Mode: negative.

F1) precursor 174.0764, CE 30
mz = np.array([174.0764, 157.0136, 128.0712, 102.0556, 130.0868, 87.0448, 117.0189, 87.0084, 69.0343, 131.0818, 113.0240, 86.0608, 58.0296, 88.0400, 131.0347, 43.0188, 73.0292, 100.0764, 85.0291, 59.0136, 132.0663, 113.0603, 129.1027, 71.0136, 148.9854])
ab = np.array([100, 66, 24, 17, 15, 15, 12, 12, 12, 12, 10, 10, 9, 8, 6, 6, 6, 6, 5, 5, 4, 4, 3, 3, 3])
ann = ["C7H12NO4- (precursor)", "", "C6H10NO2-", "C4H8NO2-", "C6H12NO2-", "C4H7O2-", "C4H5O4-", "C3H3O3-", "C4H5O-", "", "C5H5O3-", "C4H8NO-", "C2H4NO-", "C3H6NO2-", "C5H7O4-", "C2H3O-", "C3H5O2-", "C5H10NO-", "C4H5O2-", "C2H3O2-", "C5H10NO3-", "C6H9O2-", "", "C3H3O2-", ""]
ID: Ion formula C7H12NO4-; adduct and structure open. It comes off at 0.6 min.

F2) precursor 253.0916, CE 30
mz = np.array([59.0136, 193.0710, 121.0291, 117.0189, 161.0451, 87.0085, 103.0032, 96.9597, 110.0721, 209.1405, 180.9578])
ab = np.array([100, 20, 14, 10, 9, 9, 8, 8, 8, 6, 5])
ann = ["C2H3O2-", "C7H13O6-", "C7H5O2-", "C4H5O4-", "C6H9O5-", "C3H3O3-", "C3H3O4-", "", "", "", ""]
ID: Best ion formula, uncertain: C9H17O8-. It comes off at 0.6 min.

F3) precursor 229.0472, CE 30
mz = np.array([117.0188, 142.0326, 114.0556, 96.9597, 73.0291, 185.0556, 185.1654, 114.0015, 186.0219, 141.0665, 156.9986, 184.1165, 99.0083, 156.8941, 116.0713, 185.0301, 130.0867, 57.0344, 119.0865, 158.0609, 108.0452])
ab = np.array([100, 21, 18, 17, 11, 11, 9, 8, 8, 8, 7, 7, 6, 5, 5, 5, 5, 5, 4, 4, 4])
ann = ["C4H5O4-", "", "", "", "C3H5O2-", "", "", "", "", "", "", "", "C4H3O3-", "", "", "", "", "C3H5O-", "", "", ""]
ID: [M+Cl]- of C7H14O6; a weak lead is Quebrachitol, COC1C(O)C(O)C(O)C(O)C1O or something close to it. Likely class: Organooxygen compounds. Another ion of the same compound would help confirm this. The spectrum may be mixed. It comes off at 0.6 min.

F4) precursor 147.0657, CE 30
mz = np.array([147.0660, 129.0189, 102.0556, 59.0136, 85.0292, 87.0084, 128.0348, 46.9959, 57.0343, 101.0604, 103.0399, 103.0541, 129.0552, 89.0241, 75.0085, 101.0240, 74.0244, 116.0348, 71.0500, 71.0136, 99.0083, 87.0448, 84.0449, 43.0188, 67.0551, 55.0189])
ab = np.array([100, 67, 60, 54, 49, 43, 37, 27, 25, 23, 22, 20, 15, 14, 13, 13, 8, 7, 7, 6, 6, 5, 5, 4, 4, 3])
ann = ["C6H11O4- (precursor)", "", "", "C2H3O2-", "C4H5O2-", "C3H3O3-", "", "", "C3H5O-", "C5H9O2-", "C4H7O3-", "", "C6H9O3-", "C3H5O3-", "C2H3O3-", "C4H5O3-", "", "", "C4H7O-", "C3H3O2-", "C4H3O3-", "C4H7O2-", "", "C2H3O-", "C5H7-", "C3H3O-"]
ID: Ion formula C6H11O4-; adduct and structure open. The spectrum may be mixed. It comes off at 0.6 min.

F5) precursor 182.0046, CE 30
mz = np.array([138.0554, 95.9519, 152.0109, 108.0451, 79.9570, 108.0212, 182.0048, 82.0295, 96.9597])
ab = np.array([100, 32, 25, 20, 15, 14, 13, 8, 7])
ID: Likely multiply charged ion. Another ion of the same compound would help confirm this. It comes off at 0.6 min.

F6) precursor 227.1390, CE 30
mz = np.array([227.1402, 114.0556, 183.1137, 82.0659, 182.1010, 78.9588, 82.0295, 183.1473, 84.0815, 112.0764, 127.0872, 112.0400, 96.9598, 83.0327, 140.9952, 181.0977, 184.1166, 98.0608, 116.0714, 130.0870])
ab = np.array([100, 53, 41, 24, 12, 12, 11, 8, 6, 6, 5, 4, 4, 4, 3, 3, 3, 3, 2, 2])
ann = ["C11H19N2O3- (precursor)", "C5H8NO2-", "C9H15N2O2-", "C5H8N-", "", "", "C4H4NO-", "", "C5H10N-", "C6H10NO-", "C6H11N2O-", "C5H6NO2-", "", "", "", "C9H13N2O2-", "", "C5H8NO-", "C5H10NO2-", "C6H12NO2-"]
ID: [M-H]- of C11H20N2O3; a weak lead is Leucylproline, CC(C)CC(N)C(=O)N1CCCC1C(=O)O or something close to it. Likely class: Carboxylic acids and derivatives. It comes off at 0.6 min.
Ranked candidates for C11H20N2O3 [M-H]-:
- Leucylproline, CC(C)CC(N)C(=O)N1CCCC1C(=O)O (24%)
- H-Ile-Pro-OH, CCC(C)C(N)C(=O)N1CCCC1C(=O)O (7%)
- none of these (69%)

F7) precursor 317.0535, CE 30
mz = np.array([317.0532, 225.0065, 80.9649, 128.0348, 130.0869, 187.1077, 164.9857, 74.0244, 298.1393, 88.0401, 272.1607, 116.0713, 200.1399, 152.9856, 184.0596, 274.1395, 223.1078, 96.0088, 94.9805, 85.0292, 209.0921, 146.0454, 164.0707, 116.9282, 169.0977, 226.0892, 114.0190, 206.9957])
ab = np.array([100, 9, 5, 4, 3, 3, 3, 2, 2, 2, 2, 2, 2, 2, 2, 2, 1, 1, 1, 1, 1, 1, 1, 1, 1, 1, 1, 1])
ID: Ion C9H17O10S-, likely [M-H]- of C9H18O10S; structure open. It comes off at 0.6 min.

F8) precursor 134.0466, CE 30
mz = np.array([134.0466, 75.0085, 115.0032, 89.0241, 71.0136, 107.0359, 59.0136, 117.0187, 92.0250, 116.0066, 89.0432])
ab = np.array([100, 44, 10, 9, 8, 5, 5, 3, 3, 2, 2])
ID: Ion formula C5H4N5-; adduct and structure open. It comes off at 0.6 min.

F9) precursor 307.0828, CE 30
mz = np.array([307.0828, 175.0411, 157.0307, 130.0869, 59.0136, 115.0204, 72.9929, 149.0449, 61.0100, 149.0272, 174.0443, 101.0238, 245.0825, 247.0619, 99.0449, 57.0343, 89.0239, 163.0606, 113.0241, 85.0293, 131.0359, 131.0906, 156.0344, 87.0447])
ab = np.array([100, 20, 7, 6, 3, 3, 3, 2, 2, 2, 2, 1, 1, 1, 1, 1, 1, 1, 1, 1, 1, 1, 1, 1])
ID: Losses from the precursor: C5H8O4 to 175.0411. Low-mass fragments fit 149.0449 C5H9O5-, 130.0869 C6H12NO2-, 113.0241 C5H5O3-, 101.0238 C4H5O3-, 99.0449 C5H7O2-, 89.0239 C3H5O3-, 85.0293 C4H5O2-, 72.9929 C2HO3-, 59.0136 C2H3O2-, 57.0343 C3H5O-. Formula: undetermined. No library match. It comes off at 0.6 min.

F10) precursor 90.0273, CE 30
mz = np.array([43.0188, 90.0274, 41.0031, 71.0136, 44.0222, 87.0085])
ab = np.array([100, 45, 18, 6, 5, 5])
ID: Ion formula C3H5O3-; adduct and structure open. The selected precursor is its M+1 isotope peak. It comes off at 0.7 min.

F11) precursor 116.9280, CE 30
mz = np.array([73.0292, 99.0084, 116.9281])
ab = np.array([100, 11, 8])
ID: Formula: undetermined. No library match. The spectrum may be mixed. It comes off at 0.7 min.

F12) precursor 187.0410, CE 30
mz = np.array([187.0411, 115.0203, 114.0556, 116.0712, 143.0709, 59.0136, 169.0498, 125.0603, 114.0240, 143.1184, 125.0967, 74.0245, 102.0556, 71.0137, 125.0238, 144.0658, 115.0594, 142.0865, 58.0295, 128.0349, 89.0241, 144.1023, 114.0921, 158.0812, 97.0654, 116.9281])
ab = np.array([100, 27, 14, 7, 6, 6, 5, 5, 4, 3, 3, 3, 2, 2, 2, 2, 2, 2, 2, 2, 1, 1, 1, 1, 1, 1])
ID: Low-mass fragments fit 125.0603 C7H9O2-, 125.0238 C6H5O3-, 114.0556 C5H8NO2-. Formula: undetermined. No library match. It comes off at 0.7 min.

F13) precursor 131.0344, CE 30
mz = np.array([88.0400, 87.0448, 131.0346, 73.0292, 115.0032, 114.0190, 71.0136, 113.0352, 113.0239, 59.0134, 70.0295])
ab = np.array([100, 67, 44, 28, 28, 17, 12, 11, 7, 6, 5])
ann = ["", "C4H7O2-", "C5H7O4- (precursor)", "C3H5O2-", "C4H3O4-", "", "C3H3O2-", "", "C5H5O3-", "C2H3O2-", ""]
ID: Ion formula C5H7O4-; adduct and structure open. It comes off at 0.7 min.

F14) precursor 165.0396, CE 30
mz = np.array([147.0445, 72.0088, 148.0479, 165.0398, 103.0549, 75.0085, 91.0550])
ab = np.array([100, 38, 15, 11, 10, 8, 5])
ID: Ion formula C5H9O6-; adduct and structure open. Much of the strong signal is not assigned to this ion. The spectrum may be mixed. It comes off at 0.7 min.

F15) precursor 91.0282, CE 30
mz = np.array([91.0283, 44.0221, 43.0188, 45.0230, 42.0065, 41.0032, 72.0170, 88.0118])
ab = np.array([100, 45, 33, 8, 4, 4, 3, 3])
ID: Low-mass fragments fit 43.0188 C2H3O-. Formula: undetermined. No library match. It comes off at 0.7 min.

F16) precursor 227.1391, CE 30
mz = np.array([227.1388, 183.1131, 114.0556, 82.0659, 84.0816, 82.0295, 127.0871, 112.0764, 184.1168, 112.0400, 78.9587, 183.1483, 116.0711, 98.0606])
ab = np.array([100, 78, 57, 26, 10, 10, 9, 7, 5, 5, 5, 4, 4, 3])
ann = ["C11H19N2O3- (precursor)", "C9H15N2O2-", "C5H8NO2-", "C5H8N-", "C5H10N-", "C4H4NO-", "C6H11N2O-", "C6H10NO-", "", "C5H6NO2-", "", "", "C5H10NO2-", "C5H8NO-"]
ID: [M-H]- of C11H20N2O3; a weak lead is Leucylproline, CC(C)CC(N)C(=O)N1CCCC1C(=O)O or something close to it. Likely class: Carboxylic acids and derivatives. It comes off at 0.7 min.
Ranked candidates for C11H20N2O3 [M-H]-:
- Leucylproline, CC(C)CC(N)C(=O)N1CCCC1C(=O)O (24%)
- H-Ile-Pro-OH, CCC(C)C(N)C(=O)N1CCCC1C(=O)O (7%)
- none of these (69%)

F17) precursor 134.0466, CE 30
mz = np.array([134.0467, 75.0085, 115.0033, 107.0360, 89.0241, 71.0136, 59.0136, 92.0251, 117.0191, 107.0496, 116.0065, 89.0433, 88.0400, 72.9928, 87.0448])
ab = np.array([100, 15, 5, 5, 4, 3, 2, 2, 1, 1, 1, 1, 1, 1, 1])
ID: Ion formula C5H4N5-; adduct and structure open. It comes off at 0.7 min.

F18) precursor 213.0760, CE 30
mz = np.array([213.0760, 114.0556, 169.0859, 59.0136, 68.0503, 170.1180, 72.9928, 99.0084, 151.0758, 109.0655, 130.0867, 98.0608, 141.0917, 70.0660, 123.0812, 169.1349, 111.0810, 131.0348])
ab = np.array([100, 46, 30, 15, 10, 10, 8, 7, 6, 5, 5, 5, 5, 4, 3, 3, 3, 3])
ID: Ion C10H13O5-, likely [M-H]- of C10H14O5; structure open. The spectrum may be mixed. It comes off at 0.7 min.

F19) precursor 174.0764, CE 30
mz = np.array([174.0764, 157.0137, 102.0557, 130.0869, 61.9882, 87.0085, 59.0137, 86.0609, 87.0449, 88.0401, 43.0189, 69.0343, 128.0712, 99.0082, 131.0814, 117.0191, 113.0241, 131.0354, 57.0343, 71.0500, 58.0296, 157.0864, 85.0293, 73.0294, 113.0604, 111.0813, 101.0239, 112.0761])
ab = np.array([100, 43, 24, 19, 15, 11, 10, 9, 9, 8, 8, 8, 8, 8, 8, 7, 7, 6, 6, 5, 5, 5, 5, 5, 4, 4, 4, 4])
ann = ["C7H12NO4- (precursor)", "", "C4H8NO2-", "C6H12NO2-", "", "C3H3O3-", "C2H3O2-", "C4H8NO-", "C4H7O2-", "C3H6NO2-", "C2H3O-", "C4H5O-", "C6H10NO2-", "C4H3O3-", "", "C4H5O4-", "C5H5O3-", "C5H7O4-", "C3H5O-", "C4H7O-", "C2H4NO-", "", "C4H5O2-", "C3H5O2-", "C6H9O2-", "", "C4H5O3-", "C6H10NO-"]
ID: Ion formula C7H12NO4-; adduct and structure open. Likely class: Carboxylic acids and derivatives. It comes off at 0.7 min.

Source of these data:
Sample origin: Medicago sativa (alfalfa silage)
Acquired on: Thermo Orbitrap Exploris 120
Preparation in this study: Freeze-dried silage extracted with methanol:acetonitrile:water (2:2:1) with internal standards, sonicated. Kinetex C18 UPLC, Orbitrap Exploris 120, positive and negative ESI, data-dependent MS/MS.
Study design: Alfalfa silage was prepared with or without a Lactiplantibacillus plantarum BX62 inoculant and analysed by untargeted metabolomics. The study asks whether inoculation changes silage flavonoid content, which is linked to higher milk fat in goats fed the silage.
Treatment: no inoculation (water spray control)
Material: alfalfa silage
Method: negative mode
Sample: factor: No inoculation
Project: Silage-derived flavonoids reprogram rumen microbiota to improve milk fat synthesis via rumen-mammary gland axis
